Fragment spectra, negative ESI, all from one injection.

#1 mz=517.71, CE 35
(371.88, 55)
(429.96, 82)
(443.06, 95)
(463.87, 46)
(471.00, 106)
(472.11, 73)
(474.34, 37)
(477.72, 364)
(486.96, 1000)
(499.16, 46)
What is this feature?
Likely inorganic or metal-containing ion. The spectrum may be mixed. Elutes at 8.1 min.

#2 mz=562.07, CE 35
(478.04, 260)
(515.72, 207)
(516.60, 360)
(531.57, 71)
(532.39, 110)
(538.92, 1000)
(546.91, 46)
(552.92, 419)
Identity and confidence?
Likely inorganic or metal-containing ion. Elutes at 7.6 min.

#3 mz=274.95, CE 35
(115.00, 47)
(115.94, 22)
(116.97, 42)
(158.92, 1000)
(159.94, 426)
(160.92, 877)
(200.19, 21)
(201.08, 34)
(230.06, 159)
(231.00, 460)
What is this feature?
Likely inorganic or metal-containing ion. The spectrum may be mixed. Elutes at 9.4 min.

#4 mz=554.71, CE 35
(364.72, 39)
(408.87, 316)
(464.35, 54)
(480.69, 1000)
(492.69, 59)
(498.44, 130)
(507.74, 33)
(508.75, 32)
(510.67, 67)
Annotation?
Likely inorganic or metal-containing ion. Elutes at 5.1 min.

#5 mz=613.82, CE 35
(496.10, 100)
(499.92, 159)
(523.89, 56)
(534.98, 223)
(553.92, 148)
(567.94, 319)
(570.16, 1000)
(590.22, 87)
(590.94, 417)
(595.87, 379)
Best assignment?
Likely inorganic or metal-containing ion. The spectrum may be mixed. Elutes at 7.5 min.

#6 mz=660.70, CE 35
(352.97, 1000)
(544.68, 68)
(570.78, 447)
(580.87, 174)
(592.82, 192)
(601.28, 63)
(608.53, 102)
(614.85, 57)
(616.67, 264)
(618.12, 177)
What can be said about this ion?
Likely inorganic or metal-containing ion. Elutes at 6.4 min.

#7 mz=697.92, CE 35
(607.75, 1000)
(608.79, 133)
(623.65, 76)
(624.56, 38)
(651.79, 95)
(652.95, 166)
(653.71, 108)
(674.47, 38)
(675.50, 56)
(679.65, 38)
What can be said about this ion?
Likely inorganic or metal-containing ion. Elutes at 5.1 min.

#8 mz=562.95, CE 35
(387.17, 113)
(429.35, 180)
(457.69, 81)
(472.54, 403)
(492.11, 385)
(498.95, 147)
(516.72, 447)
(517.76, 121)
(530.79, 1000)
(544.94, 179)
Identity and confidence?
Likely inorganic or metal-containing ion. Elutes at 5.6 min.

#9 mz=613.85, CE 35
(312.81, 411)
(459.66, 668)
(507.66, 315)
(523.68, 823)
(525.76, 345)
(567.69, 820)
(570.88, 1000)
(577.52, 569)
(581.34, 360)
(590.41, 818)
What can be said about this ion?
Likely inorganic or metal-containing ion. The spectrum may be mixed. Elutes at 5.9 min.

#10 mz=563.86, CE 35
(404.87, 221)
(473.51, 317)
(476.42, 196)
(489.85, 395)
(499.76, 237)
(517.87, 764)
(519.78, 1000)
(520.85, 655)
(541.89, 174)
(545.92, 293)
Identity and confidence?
Likely inorganic or metal-containing ion. The spectrum may be mixed. Elutes at 5.1 min.

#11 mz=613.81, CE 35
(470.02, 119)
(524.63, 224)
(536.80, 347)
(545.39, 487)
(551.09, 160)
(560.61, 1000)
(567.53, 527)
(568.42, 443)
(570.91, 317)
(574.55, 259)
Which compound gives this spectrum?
Likely inorganic or metal-containing ion. Elutes at 8.5 min.

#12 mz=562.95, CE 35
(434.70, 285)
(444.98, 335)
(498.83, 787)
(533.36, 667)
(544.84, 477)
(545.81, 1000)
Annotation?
Likely inorganic or metal-containing ion. Elutes at 9.0 min.

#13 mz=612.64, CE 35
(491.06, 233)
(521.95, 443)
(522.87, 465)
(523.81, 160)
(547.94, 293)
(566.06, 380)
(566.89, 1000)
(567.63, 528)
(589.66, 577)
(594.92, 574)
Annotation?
Likely inorganic or metal-containing ion. Elutes at 5.7 min.

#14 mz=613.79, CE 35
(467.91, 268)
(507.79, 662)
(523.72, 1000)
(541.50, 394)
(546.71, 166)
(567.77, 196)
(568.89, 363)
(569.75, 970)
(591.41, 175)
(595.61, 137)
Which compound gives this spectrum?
Likely inorganic or metal-containing ion. Elutes at 5.1 min.

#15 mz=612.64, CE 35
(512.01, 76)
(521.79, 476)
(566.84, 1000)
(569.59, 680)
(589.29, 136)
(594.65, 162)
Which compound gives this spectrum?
Likely inorganic or metal-containing ion. Elutes at 8.4 min.

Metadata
Listed for the study as a whole: food metagenome, blank sample
MS platform: LTQ-FT (Thermo Fisher Scientific)
Run details: organism: food metagenome; food: Liquid milk
Project: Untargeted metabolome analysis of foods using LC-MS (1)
